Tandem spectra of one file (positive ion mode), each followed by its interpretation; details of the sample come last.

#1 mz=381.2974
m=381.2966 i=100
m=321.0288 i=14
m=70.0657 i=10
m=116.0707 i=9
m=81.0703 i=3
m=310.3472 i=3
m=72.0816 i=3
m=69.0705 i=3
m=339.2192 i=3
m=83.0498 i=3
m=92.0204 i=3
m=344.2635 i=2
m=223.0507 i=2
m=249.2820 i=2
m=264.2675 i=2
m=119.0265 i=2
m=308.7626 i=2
Fragments with one fitting formula: 116.0707 C5H10NO2+, 83.0498 C5H7O+, 81.0703 C6H9+, 70.0657 C4H8N+, 69.0705 C5H9+. Eluted at 418 s.

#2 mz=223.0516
m=223.0514 i=100 "precursor"
m=147.0203 i=11 "C6H8ClO2+ loss of C6H4"
m=159.0800 i=10 "C11H11O+ loss of CHClO"
m=141.0695 i=10 "C11H9+ loss of CH3ClO2"
m=205.0408 i=7
m=187.0303 i=4
m=143.0854 i=3 "C11H11+ loss of CHClO2"
m=131.0854 i=2 "C10H11+ loss of C2HClO2"
m=169.0051 i=1 "C8H6ClO2+ loss of C4H6"
m=157.0638 i=1
m=142.0775 i=1
m=129.0107 i=1 "C6H6ClO+ loss of C6H6O"
m=91.0545 i=1 "C7H7+"
m=183.0207 i=1 "C9H8ClO2+ loss of C3H4"
m=98.9757 i=1
m=144.0563 i=1
m=128.0615 i=1
m=58.0658 i=1
Tentative composition C12H12ClO2+. The call may need more than this one scan. Eluted at 418 s.

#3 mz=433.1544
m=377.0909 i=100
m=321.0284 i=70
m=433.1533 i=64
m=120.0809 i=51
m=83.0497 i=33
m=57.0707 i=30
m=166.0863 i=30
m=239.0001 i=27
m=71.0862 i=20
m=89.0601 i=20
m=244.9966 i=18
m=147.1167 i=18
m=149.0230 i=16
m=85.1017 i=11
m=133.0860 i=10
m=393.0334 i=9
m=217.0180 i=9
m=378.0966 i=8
Fragments with one fitting formula: 147.1167 C11H15+, 133.0860 C6H13O3+, 120.0809 C8H10N+, 89.0601 C4H9O2+, 85.1017 C6H13+, 83.0497 C5H7O+, 71.0862 C5H11+. Eluted at 419 s.

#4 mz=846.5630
m=184.0732 i=100 "C5H15NO4P+"
m=86.0969 i=19 "C5H12N+"
m=125.0000 i=11 "C2H6O4P+"
m=828.5529 i=10
m=185.0769 i=4
m=92.0199 i=3
A weak lead: PC 40:7;O2, C48H82NO10P, [M+H-H2O]+. Eluted at 420 s.

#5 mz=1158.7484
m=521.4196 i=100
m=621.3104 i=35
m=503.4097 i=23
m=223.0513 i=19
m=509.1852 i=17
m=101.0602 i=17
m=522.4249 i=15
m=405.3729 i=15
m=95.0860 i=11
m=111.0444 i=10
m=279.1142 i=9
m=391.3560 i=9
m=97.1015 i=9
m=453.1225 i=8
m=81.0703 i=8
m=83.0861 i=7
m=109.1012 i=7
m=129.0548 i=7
Fragments with one fitting formula: 129.0548 C6H9O3+, 111.0444 C6H7O2+, 109.1012 C8H13+, 101.0602 C5H9O2+, 97.1015 C7H13+, 95.0860 C7H11+, 83.0861 C6H11+, 81.0703 C6H9+. Eluted at 421 s.

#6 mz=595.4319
m=595.4318 i=100 "precursor"
m=316.2000 i=61
m=81.0705 i=54 "C6H9+"
m=577.4825 i=44
m=559.4715 i=41
m=95.0860 i=41 "C7H11+"
m=69.0706 i=36 "C5H9+"
m=67.0549 i=34 "C5H7+"
m=59.0612 i=33
m=97.1017 i=27 "C7H13+"
m=121.1012 i=24 "C9H13+"
m=391.3578 i=23 "C26H47O2+"
m=109.1015 i=22 "C8H13+"
m=83.0861 i=22 "C6H11+"
m=273.1459 i=21 "C15H22NaO3+"
m=93.0704 i=20 "C7H9+"
m=107.0858 i=16 "C8H11+"
m=435.3456 i=15 "C25H48NaO4+"
Tentative composition C36H60NaO5+. Eluted at 422 s.
Structure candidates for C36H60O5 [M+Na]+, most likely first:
CCCCCC=CCC=CCCCCCCCC(=O)OOC(=O)C(=O)CCCCCCC=CCC=CCCCCC: 10%
CCCCCCCCCCCCCC=CC=CC(=O)OOC(=O)C1=C(C=CCCCCCCCCCCCCC)O1: 6%
CCC=CCC=CCC=CCCCCCCCC(=O)OOOC(=O)CCCCCCCC=CCC=CCCCCC (in silico): 3%
other: 81%

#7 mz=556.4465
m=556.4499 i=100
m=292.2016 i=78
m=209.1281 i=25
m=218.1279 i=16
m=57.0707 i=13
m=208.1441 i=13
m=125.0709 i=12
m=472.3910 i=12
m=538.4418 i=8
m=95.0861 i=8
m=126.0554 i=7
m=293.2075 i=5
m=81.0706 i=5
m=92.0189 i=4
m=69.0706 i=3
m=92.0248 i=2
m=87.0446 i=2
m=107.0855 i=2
Tentative composition C34H58N3O3+. This ion alone may not settle the call. Eluted at 424 s.

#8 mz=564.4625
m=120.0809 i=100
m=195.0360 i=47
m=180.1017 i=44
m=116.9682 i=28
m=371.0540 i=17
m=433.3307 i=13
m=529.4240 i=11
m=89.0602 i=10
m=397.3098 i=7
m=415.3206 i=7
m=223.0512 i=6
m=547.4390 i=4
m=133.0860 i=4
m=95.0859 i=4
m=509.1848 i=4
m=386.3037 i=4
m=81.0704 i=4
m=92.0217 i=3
Fragments with one fitting formula: 120.0809 C8H10N+, 89.0602 C4H9O2+. Eluted at 424 s.

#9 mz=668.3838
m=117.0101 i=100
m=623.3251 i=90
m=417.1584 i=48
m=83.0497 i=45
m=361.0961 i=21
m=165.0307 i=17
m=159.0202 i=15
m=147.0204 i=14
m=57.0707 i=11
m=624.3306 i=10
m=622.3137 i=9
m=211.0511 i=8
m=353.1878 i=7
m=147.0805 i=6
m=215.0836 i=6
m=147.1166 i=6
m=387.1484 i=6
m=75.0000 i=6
Fragments with one fitting formula: 147.0805 C10H11O+, 83.0497 C5H7O+. Eluted at 429 s.

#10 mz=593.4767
m=81.0704 i=100 "C6H9+"
m=95.0860 i=95 "C7H11+"
m=575.4674 i=72 "C36H63O5+ loss of H2O"
m=67.0549 i=58 "C5H7+"
m=557.4534 i=43
m=69.0705 i=41 "C5H9+"
m=109.1012 i=40 "C8H13+"
m=121.1015 i=38 "C9H13+"
m=107.0856 i=38 "C8H11+"
m=93.0703 i=35 "C7H9+"
m=403.3559 i=35
m=83.0860 i=34 "C6H11+"
m=279.2311 i=29
m=184.0735 i=25 "C9H12O4+•"
m=97.1017 i=25 "C7H13+"
m=391.3562 i=22
m=119.0855 i=21 "C9H11+"
m=55.0550 i=21 "C4H7+"
Tentative composition C36H65O6+. Eluted at 431 s.

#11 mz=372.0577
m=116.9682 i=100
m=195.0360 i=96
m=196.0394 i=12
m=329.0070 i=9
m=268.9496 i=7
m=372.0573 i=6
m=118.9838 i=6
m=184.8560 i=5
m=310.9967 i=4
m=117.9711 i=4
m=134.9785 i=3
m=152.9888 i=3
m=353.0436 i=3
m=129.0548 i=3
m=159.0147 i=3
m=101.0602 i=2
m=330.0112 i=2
Formula candidates: C16H16FKN3O2S+ 0.49. Eluted at 434 s.

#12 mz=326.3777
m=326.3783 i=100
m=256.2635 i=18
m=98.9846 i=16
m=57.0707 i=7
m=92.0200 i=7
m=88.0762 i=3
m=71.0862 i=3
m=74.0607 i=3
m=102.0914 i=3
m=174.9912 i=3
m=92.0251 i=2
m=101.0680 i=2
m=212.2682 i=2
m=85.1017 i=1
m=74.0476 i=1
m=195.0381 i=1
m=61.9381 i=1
The ion is C22H48N+. A better scan would help confirm this. Eluted at 438 s.

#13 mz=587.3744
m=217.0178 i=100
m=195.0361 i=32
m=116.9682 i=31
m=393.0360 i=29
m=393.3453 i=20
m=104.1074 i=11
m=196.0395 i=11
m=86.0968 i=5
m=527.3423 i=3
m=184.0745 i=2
Fragments with one fitting formula: 104.1074 C5H14NO+, 86.0968 C5H12N+. Eluted at 438 s.

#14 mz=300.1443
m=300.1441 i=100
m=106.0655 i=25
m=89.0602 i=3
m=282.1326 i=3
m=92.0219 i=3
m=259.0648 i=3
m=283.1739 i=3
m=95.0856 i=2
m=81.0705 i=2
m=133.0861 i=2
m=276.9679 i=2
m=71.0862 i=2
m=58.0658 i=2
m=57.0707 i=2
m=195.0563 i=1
Formula candidates: C14H22NO6+ 0.90. The first would be C14H21NO6 as [M+H]+. Assuming C14H22NO6+: main product ions: 133.0861 C6H13O3+, 106.0655 C7H8N+, 95.0856 C7H11+, 89.0602 C4H9O2+, 81.0705 C6H9+, 71.0862 C5H11+, 58.0658 C3H8N+, 57.0707 C4H9+. Eluted at 446 s.

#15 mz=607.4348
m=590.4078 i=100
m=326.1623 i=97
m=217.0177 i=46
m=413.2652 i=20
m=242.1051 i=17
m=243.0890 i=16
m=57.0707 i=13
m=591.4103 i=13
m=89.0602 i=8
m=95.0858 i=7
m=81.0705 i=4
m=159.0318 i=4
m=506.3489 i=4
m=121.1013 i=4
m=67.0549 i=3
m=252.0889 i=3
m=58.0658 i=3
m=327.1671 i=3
Fragments with one fitting formula: 95.0858 C7H11+, 89.0602 C4H9O2+. Eluted at 451 s.

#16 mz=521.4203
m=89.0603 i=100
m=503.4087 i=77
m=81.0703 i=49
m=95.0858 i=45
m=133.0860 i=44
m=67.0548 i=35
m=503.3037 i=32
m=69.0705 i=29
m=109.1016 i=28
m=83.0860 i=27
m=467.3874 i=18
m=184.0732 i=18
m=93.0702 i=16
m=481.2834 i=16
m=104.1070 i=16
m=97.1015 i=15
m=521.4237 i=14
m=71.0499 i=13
Fragments with one fitting formula: 133.0860 C6H13O3+, 109.1016 C8H13+, 104.1070 C5H14NO+, 97.1015 C7H13+, 95.0858 C7H11+, 93.0702 C7H9+, 89.0603 C4H9O2+, 83.0860 C6H11+, 81.0703 C6H9+, 71.0499 C4H7O+, 69.0705 C5H9+, 67.0548 C5H7+. Eluted at 462 s.

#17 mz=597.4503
m=597.4484 i=100 "precursor"
m=195.0361 i=18
m=92.0196 i=16
m=95.0860 i=7 "C7H11+"
m=81.0705 i=7 "C6H9+"
m=116.9682 i=7
m=71.0863 i=6 "C5H11+"
m=83.0861 i=6 "C6H11+"
m=92.0256 i=6 "C6H4O+•"
m=89.0599 i=6
m=69.0706 i=5 "C5H9+"
m=121.1015 i=5 "C9H13+"
m=67.0549 i=4 "C5H7+"
m=474.1087 i=4
m=97.1013 i=4 "C7H13+"
m=320.8362 i=4
m=361.1357 i=4
m=57.0707 i=4 "C4H9+"
Tentative composition C36H62NaO5+. This ion alone may not settle the call. Eluted at 463 s.

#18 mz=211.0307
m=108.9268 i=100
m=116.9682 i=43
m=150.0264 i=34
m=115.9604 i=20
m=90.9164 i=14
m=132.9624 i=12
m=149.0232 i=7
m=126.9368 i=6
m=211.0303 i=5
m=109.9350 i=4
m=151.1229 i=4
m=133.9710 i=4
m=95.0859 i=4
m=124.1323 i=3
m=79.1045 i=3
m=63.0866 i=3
Reads as inorganic or metal-containing ion. Eluted at 465 s.

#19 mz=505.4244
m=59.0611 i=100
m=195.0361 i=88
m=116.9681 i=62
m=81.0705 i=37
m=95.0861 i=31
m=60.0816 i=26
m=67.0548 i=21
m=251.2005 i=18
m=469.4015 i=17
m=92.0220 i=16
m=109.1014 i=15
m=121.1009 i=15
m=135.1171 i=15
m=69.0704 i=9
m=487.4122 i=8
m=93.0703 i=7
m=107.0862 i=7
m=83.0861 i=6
Fragments with one fitting formula: 135.1171 C10H15+, 109.1014 C8H13+, 107.0862 C8H11+, 95.0861 C7H11+, 93.0703 C7H9+, 83.0861 C6H11+, 81.0705 C6H9+, 69.0704 C5H9+, 67.0548 C5H7+. Eluted at 475 s.

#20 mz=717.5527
m=184.0732 i=100 "C5H15NO4P+"
m=86.0970 i=14 "C5H12N+"
m=463.3291 i=13
m=124.9999 i=8 "C2H6O4P+"
m=195.0361 i=7
m=60.0815 i=5 "C3H10N+"
m=116.9681 i=3
Tentative composition C39H78N2O7P+. Eluted at 487 s.

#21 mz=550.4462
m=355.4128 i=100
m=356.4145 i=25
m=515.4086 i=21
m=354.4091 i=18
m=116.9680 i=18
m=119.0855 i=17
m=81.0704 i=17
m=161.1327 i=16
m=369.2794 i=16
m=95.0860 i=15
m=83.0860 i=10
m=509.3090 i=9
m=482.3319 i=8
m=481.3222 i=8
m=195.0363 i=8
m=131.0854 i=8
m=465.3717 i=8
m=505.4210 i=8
Fragments with one fitting formula: 161.1327 C12H17+, 131.0854 C10H11+, 119.0855 C9H11+, 95.0860 C7H11+, 83.0860 C6H11+, 81.0704 C6H9+. Eluted at 502 s.

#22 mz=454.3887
m=413.2654 i=100
m=95.0862 i=21 "C7H11+"
m=69.0706 i=20 "C5H9+"
m=81.0704 i=19 "C6H9+"
m=414.2677 i=17
m=97.1014 i=15 "C7H13+"
m=123.1169 i=14 "C9H15+"
m=109.1012 i=14 "C8H13+"
m=419.3524 i=13 "C27H47O3+ loss of H2O + NH3"
m=83.0862 i=12 "C6H11+"
m=401.3413 i=12 "C27H45O2+ loss of 2 H2O + NH3"
m=67.0548 i=11 "C5H7+"
m=79.0548 i=11 "C6H7+"
m=301.1411 i=11
m=437.4359 i=10
m=221.2256 i=9
m=121.1011 i=6 "C9H13+"
m=107.0857 i=6 "C8H11+"
Tentative composition C27H52NO4+. Eluted at 503 s.

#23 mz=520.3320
m=89.0602 i=100 "C4H9O2+"
m=133.0859 i=53 "C6H13O3+"
m=503.3049 i=41
m=92.0192 i=22
m=520.3347 i=18 "precursor"
m=184.0731 i=16 "C9H12O4+•"
m=74.0970 i=13
m=92.0256 i=9
m=354.4063 i=7
m=177.1121 i=7 "C8H17O4+"
m=239.1594 i=7
m=95.0859 i=7 "C7H11+"
m=87.0442 i=6 "C4H7O2+"
m=81.0705 i=6 "C6H9+"
m=264.2680 i=6
m=391.2014 i=5
m=69.0705 i=5 "C5H9+"
m=202.9159 i=5
[M+NH4]+ of C22H46O12; a weak lead is undecaethylene glycol, OCCOCCOCCOCCOCCOCCOCCOCCOCCOCCOCCO or something close to it. Likely class: Organooxygen compounds. Eluted at 511 s.
Structure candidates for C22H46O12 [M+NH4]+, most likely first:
undecaethylene glycol, OCCOCCOCCOCCOCCOCCOCCOCCOCCOCCOCCO: 36%
other: 64%

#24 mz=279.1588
m=149.0231 i=100 "C8H5O3+"
m=81.0704 i=9 "C6H9+"
m=57.0707 i=9 "C4H9+"
m=95.0859 i=6 "C7H11+"
m=67.0549 i=5 "C5H7+"
m=167.0333 i=4
m=223.1159 i=4
m=71.0863 i=4
m=150.0265 i=3
m=219.0567 i=3
m=109.1016 i=3
m=80.9483 i=2
[M+H]+ of C16H22O4; a weak lead is Dibutyl phthalate, CCCCOC(=O)c1ccccc1C(=O)OCCCC or something close to it. Likely class: Benzene and substituted derivatives. Eluted at 519 s.
Structure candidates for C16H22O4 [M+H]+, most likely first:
Dibutyl phthalate, CCCCOC(=O)c1ccccc1C(=O)OCCCC: 66%
Diisobutyl phthalate, CC(C)COC(=O)c1ccccc1C(=O)OCC(C)C: 8%
other: 26%

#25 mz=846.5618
m=663.4949 i=100 "C34H73NaO8P+"
m=86.0969 i=86 "C5H12N+"
m=846.5604 i=69 "precursor"
m=146.9815 i=51 "C2H5NaO4P+"
m=184.0734 i=44
m=787.4896 i=32 "C43H73NaO9P+ loss of C3H9N"
m=664.4978 i=19
m=59.0611 i=11
m=71.0735 i=10
m=124.9998 i=8
m=662.4818 i=7
m=92.0244 i=4
m=67.0548 i=4
m=91.0544 i=4
m=95.0860 i=4
m=81.0705 i=3
m=185.0767 i=3
m=131.0853 i=3
A weak lead: PC 38:5;O, C46H82NO9P, [M+Na]+. Eluted at 527 s.

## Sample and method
Organism or sample type: Homo sapiens
MS platform: Q-Exactive MS
Study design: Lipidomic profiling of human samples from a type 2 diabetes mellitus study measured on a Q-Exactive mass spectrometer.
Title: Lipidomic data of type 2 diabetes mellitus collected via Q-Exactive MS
Tags: metabolomics
